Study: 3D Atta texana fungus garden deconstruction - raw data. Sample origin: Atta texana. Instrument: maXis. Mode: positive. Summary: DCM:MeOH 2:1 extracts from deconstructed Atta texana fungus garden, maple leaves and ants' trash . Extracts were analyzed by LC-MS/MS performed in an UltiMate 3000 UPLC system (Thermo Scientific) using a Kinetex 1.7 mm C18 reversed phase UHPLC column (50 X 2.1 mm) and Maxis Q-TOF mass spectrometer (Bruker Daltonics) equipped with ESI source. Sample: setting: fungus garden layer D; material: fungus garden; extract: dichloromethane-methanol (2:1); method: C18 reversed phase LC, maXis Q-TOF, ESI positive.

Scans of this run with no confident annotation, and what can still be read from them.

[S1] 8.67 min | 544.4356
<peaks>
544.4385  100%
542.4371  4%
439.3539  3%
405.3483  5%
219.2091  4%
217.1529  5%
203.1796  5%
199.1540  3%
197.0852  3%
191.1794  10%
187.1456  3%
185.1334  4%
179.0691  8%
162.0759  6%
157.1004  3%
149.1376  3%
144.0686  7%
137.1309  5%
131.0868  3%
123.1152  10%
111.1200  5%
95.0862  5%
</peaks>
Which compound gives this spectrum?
Tentative composition C34H58NO4+.

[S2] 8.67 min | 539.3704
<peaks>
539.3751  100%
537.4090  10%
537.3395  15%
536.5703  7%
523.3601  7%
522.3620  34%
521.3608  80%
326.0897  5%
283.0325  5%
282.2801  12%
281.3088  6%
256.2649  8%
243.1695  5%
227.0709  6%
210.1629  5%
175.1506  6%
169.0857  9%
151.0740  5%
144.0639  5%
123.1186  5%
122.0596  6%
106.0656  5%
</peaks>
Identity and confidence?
Losses from the precursor: H2O to 521.3608. Small ions: 106.0656 C7H8N+.

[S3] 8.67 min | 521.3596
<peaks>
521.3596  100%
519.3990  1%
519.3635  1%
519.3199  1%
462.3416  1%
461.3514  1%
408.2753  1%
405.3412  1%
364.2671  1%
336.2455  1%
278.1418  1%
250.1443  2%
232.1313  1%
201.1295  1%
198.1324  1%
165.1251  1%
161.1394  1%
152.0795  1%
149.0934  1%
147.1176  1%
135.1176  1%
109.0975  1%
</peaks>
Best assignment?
Tentative composition C32H50NaO4+. This scan alone may not settle the call.

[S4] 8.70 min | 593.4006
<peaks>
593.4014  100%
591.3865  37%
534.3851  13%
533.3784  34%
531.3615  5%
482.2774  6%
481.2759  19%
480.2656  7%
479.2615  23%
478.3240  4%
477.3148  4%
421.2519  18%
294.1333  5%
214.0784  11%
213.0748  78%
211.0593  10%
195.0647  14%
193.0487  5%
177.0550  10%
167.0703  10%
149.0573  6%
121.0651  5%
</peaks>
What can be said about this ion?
Tentatively tris(2-ethylhexyl) 2-acetyloxypropane-1,2,3-tricarboxylate, CCCCC(CC)COC(=O)CC(CC(=O)OCC(CC)CCCC)(OC(C)=O)C(=O)OCC(CC)CCCC (C32H58O8, [M+Na]+). Likely class: Carboxylic acids and derivatives.
Annotated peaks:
- 121.0651 = C8H9O+
- 149.0573 = C7H10NaO2+
- 167.0703 = C9H11O3+
- 177.0550 = C10H9O3+
- 193.0487 = C10H9O4+
- 195.0647 = C10H11O4+
- 211.0593 = C10H11O5+
- 213.0748 = C10H13O5+
- 479.2615 = C24H40NaO8+
- 481.2759 = C24H42NaO8+
- 533.3784 = C30H54NaO6+
- 593.4014 = precursor
Ranked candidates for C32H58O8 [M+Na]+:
- 0.57 tris(2-ethylhexyl) 2-acetyloxypropane-1,2,3-tricarboxylate, CCCCC(CC)COC(=O)CC(CC(=O)OCC(CC)CCCC)(OC(C)=O)C(=O)OCC(CC)CCCC
- 0.06 CC(=O)OC(CC(=O)OCCCCCC(C)C)(CC(=O)OCCCCCC(C)C)C(=O)OCCCCCC(C)C
- 0.37 something else

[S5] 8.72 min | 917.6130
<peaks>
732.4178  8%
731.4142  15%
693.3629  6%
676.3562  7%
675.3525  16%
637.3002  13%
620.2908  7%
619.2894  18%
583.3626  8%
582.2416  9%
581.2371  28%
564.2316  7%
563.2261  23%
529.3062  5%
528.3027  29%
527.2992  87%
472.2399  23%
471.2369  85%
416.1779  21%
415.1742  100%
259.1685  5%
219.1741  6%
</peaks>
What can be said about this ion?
Tentatively CC(C)(C)c1cc(CCC(=O)OCC(CO)(COC(=O)CCc2cc(C(C)(C)C)c(O)c(C(C)(C)C)c2)COC(=O)CCc2cc(C(C)(C)C)c(O)c(C(C)(C)C)c2)cc(C(C)(C)C)c1O (C56H84O10, [M+H]+). This scan alone may not settle the call.
Annotated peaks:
- 219.1741 = C15H23O+
- 259.1685 = C17H23O2+
- 415.1742 = C23H27O7+
- 471.2369 = C27H35O7+
- 527.2992 = C31H43O7+
- 563.2261 = C32H35O9+
- 581.2371 = C32H37O10+
- 583.3626 = C35H51O7+
- 619.2894 = C36H43O9+
- 637.3002 = C36H45O10+
- 675.3525 = C40H51O9+
- 693.3629 = C40H53O10+
- 731.4142 = C44H59O9+
Ranked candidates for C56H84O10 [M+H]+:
- 0.60 CC(C)(C)c1cc(CCC(=O)OCC(CO)(COC(=O)CCc2cc(C(C)(C)C)c(O)c(C(C)(C)C)c2)COC(=O)CCc2cc(C(C)(C)C)c(O)c(C(C)(C)C)c2)cc(C(C)(C)C)c1O
- 0.40 something else

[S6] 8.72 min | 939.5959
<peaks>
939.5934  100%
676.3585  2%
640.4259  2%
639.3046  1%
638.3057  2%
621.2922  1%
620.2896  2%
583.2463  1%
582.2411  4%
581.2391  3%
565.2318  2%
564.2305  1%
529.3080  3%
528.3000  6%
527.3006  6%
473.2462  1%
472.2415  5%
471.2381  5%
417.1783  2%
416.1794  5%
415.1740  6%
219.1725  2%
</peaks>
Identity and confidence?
Tentative composition C56H84NaO10+.
Annotated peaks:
- 219.1725 = C13H24NaO+
- 416.1794 = C21H29NaO7+•
- 471.2381 = C27H35O7+
- 527.3006 = C31H43O7+
- 529.3080 = C36H42NaO2+
- 564.2305 = C30H37NaO9+•
- 581.2391 = C32H37O10+
- 582.2411 = C30H39NaO10+•
- 939.5934 = precursor
Ranked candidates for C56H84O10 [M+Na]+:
- 0.38 CC(C)(C)c1cc(CCC(=O)OCC(CO)(COC(=O)CCc2cc(C(C)(C)C)c(O)c(C(C)(C)C)c2)COC(=O)CCc2cc(C(C)(C)C)c(O)c(C(C)(C)C)c2)cc(C(C)(C)C)c1O
- 0.62 something else

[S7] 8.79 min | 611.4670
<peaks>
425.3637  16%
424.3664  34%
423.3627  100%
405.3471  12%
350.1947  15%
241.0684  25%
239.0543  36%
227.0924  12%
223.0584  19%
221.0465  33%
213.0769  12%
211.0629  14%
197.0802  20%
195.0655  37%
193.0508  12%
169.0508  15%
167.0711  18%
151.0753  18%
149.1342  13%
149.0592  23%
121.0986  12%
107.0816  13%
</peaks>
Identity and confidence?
Tentative composition C39H63O5+. This scan alone may not settle the call.

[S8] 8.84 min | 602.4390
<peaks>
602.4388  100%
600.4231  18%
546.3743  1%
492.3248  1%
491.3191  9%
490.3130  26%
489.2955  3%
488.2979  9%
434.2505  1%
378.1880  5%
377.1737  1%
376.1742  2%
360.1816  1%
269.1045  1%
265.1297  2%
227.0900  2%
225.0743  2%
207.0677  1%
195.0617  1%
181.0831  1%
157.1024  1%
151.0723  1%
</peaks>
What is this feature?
Tentative composition C34H61NNaO6+. This scan alone may not settle the call.
Annotated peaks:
- 225.0743 = C9H14NaO5+
- 227.0900 = C11H15O5+
- 376.1742 = C18H27NNaO6+
- 378.1880 = C18H29NNaO6+
- 434.2505 = C22H37NNaO6+
- 488.2979 = C26H43NNaO6+
- 490.3130 = C26H45NNaO6+
- 546.3743 = C30H53NNaO6+
- 602.4388 = precursor

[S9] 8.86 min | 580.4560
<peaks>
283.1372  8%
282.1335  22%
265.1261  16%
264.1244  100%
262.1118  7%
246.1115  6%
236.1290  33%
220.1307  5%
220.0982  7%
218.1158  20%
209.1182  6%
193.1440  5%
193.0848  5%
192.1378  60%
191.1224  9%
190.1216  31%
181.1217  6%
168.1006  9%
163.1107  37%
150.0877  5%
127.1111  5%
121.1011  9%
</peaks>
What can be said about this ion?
Tentative composition C34H62NO6+. Another ion of the same compound would help confirm this.
Annotated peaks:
- 121.1011 = C9H13+
- 127.1111 = C8H15O+
- 163.1107 = C11H15O+
- 181.1217 = C11H17O2+
- 190.1216 = C12H16NO+
- 192.1378 = C12H18NO+
- 193.0848 = C11H13O3+
- 236.1290 = C13H18NO3+
- 246.1115 = C14H16NO3+
- 282.1335 = C14H20NO5+

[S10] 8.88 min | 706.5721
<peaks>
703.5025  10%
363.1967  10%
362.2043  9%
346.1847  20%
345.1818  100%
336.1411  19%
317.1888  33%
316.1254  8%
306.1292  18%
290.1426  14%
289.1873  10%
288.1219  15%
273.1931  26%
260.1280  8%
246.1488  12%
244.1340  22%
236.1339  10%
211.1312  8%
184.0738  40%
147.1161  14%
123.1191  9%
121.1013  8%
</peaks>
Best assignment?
Small ions: 147.1161 C11H15+, 121.1013 C9H13+.

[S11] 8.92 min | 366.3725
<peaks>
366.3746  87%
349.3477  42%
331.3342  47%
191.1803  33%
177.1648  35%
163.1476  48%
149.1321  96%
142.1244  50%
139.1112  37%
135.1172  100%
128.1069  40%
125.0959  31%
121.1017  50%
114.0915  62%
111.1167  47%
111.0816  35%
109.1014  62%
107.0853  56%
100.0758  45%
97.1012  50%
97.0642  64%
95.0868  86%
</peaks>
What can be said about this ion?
A weak lead: FA 24:1 amide, C24H47NO, [M+H]+.
Annotated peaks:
- 97.0642 = C6H9O+
- 97.1012 = C7H13+
- 100.0758 = C5H10NO+
- 107.0853 = C8H11+
- 109.1014 = C8H13+
- 111.1167 = C8H15+
- 114.0915 = C6H12NO+
- 121.1017 = C9H13+
- 125.0959 = C8H13O+
- 128.1069 = C7H14NO+
- 135.1172 = C10H15+
- 139.1112 = C9H15O+
- 149.1321 = C11H17+
- 163.1476 = C12H19+
- 331.3342 = C24H43+
- 349.3477 = C24H45O+
- 366.3746 = precursor

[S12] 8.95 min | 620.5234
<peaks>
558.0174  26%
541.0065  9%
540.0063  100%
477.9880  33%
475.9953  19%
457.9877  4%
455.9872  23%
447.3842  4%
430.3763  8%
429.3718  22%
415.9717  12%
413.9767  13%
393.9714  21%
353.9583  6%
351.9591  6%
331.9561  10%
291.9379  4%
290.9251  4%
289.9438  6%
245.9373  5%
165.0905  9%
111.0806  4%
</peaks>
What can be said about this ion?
Ion formula C38H70NO5+; adduct and structure open. This scan alone may not settle the call. Some main peaks are unassigned, so the spectrum may be mixed.

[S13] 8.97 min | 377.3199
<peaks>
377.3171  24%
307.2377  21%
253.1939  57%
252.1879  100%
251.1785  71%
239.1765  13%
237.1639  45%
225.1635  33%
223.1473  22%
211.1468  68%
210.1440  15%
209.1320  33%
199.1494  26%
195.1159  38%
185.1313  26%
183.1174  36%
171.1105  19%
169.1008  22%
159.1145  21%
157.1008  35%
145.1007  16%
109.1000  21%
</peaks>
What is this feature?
Tentative composition C28H41+.
Annotated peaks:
- 145.1007 = C11H13+
- 157.1008 = C12H13+
- 169.1008 = C13H13+
- 183.1174 = C14H15+
- 195.1159 = C15H15+
- 209.1320 = C16H17+
- 223.1473 = C17H19+
- 225.1635 = C17H21+
- 237.1639 = C18H21+
- 251.1785 = C19H23+
- 252.1879 = C19H24+•
- 253.1939 = C19H25+
- 377.3171 = precursor
Ranked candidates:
- 0.08 CC(C)C(C)C=CC(C)C1CC=C2C3=C(CCC21C)C1(C)CCC(O)CC1=CC3 as [M+H-H2O]+
- 0.07 CC(C)C(C)C=CC(C)C1CCC2C3=CC=C4C=CCCC4(C)C3=CCC21C as [M+H]+
- 0.85 something else

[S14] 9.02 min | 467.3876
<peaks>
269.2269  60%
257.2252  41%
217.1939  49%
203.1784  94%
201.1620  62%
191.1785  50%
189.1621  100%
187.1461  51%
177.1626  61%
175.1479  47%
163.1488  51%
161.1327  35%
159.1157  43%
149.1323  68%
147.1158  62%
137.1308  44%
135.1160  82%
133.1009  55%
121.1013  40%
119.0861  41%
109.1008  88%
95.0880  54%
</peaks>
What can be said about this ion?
Likely formula C32H50O2 ([M+H]+, ion C32H51O2+). Likely class: Prenol lipids.
Annotated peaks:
- 109.1008 = C8H13+
- 119.0861 = C9H11+
- 121.1013 = C9H13+
- 133.1009 = C10H13+
- 135.1160 = C10H15+
- 147.1158 = C11H15+
- 149.1323 = C11H17+
- 159.1157 = C12H15+
- 161.1327 = C12H17+
- 163.1488 = C12H19+
- 175.1479 = C13H19+
- 177.1626 = C13H21+
- 191.1785 = C14H23+
- 203.1784 = C15H23+
- 217.1939 = C16H25+
- 257.2252 = C19H29+
- 269.2269 = C20H29+

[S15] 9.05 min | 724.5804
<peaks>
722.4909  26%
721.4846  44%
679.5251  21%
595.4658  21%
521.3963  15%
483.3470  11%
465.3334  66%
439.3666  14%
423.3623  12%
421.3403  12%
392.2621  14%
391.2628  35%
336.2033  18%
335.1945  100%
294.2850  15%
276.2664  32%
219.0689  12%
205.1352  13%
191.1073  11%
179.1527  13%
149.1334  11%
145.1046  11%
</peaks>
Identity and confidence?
Losses from the precursor: C2H7N to 679.5251.

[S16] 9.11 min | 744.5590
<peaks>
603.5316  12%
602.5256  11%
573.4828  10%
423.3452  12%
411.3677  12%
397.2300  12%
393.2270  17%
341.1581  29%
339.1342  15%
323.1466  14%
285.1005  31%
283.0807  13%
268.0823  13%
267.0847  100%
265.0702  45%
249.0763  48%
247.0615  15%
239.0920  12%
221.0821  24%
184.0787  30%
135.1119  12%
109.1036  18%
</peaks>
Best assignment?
Tentative composition C41H78NO10+. This spectrum alone may not be enough to confirm it.
Annotated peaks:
- 239.0920 = C12H15O5+
- 249.0763 = C13H13O5+
- 265.0702 = C13H13O6+
- 267.0847 = C13H15O6+
- 268.0823 = C12H14NO6+
- 283.0807 = C13H15O7+
- 285.1005 = C16H15NO4+•
- 341.1581 = C17H25O7+
- 393.2270 = C22H33O6+
- 423.3452 = C26H47O4+
- 602.5256 = C39H70O4+•
- 603.5316 = C39H71O4+
Ranked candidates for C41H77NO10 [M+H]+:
- 0.22 CCCCCCCCCCCCC(O)C(=O)NC(COC1OC(C(=O)O)C(O)C(O)C1O)C(O)CCCCCCCCCC1CC1CCCCCC
- 0.78 something else

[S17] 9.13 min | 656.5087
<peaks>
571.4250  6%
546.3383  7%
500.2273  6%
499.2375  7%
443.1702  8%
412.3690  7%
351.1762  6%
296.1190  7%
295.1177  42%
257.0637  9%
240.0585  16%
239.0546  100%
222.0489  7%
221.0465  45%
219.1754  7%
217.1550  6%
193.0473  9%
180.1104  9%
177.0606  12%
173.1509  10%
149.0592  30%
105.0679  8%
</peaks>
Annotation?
No annotation.

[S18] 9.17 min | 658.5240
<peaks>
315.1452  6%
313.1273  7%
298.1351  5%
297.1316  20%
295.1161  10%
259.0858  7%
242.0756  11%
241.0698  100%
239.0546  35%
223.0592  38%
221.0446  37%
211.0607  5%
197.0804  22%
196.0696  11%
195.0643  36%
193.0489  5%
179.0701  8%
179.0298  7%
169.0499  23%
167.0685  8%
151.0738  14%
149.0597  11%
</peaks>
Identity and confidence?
Tentative composition C37H72NO8+.
Annotated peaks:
- 149.0597 = C9H9O2+
- 169.0499 = C8H9O4+
- 179.0701 = C10H11O3+
- 193.0489 = C10H9O4+
- 195.0643 = C10H11O4+
- 197.0804 = C10H13O4+
- 211.0607 = C10H11O5+
- 221.0446 = C11H9O5+
- 223.0592 = C11H11O5+
- 239.0546 = C11H11O6+
- 241.0698 = C11H13O6+
- 295.1161 = C15H19O6+
- 297.1316 = C15H21O6+
- 313.1273 = C15H21O7+
- 315.1452 = C15H23O7+

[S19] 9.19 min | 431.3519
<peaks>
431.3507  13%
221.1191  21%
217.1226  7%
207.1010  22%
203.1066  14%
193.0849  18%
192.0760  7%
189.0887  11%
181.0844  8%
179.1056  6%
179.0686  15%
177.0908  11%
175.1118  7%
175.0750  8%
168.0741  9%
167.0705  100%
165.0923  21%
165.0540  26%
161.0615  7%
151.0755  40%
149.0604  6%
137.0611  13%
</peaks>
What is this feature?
Likely formula C28H46O3 ([M+H]+, ion C28H47O3+).
Annotated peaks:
- 149.0604 = C9H9O2+
- 151.0755 = C9H11O2+
- 165.0540 = C9H9O3+
- 167.0705 = C9H11O3+
- 175.0750 = C11H11O2+
- 175.1118 = C12H15O+
- 177.0908 = C11H13O2+
- 179.1056 = C11H15O2+
- 193.0849 = C11H13O3+
- 203.1066 = C13H15O2+
- 207.1010 = C12H15O3+
- 217.1226 = C14H17O2+
- 431.3507 = precursor
Ranked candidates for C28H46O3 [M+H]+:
- 0.11 CC1=C(C)C2=C(CCC(C)(CCCC(C)CCCC(C)CCCC(C)C)O2)C(=O)C1=O
- 0.06 CC(=CCC1=C(O)C(C)=C(C)C(=O)C1=O)CCCC(C)CCCC(C)CCCC(C)C
- 0.05 Cc1c(O)cc2c(c1C)OC(C)(CCCC(C)CCCC(C)CCCC(C)C)CC2=O
- 0.03 Cc1c(O)cc2c(c1C=O)OC(C)(CCCC(C)CCCC(C)CCCC(C)C)CC2
- 0.75 something else

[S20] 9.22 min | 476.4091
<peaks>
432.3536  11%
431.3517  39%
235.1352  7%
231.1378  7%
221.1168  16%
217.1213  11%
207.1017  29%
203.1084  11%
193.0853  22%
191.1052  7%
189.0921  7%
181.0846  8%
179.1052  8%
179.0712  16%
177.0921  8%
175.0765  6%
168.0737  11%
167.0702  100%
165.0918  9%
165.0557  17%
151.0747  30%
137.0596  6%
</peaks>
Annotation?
Tentative composition C30H54NO3+. This scan alone may not settle the call.
Annotated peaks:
- 137.0596 = C8H9O2+
- 151.0747 = C9H11O2+
- 165.0918 = C10H13O2+
- 167.0702 = C9H11O3+
- 193.0853 = C11H13O3+
- 207.1017 = C12H15O3+
- 217.1213 = C14H17O2+
- 221.1168 = C13H17O3+
- 231.1378 = C15H19O2+
- 431.3517 = C28H47O3+

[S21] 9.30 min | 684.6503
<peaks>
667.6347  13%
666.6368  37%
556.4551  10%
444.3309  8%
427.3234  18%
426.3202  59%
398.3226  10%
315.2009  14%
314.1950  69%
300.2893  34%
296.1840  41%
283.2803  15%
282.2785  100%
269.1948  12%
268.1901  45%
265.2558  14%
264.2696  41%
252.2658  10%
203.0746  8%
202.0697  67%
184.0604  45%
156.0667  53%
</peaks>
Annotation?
Likely formula C42H85NO5 ([M+H]+, ion C42H86NO5+).

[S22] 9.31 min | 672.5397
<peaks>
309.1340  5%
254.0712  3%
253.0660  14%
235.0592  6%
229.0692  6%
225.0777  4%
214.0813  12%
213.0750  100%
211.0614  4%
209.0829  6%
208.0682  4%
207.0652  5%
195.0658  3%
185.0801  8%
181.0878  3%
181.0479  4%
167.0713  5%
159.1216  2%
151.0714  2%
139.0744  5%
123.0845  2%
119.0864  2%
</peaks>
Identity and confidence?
Tentative composition C38H74NO8+.
Annotated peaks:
- 139.0744 = C8H11O2+
- 185.0801 = C9H13O4+
- 207.0652 = C11H11O4+
- 213.0750 = C10H13O5+
- 235.0592 = C12H11O5+
- 309.1340 = C16H21O6+
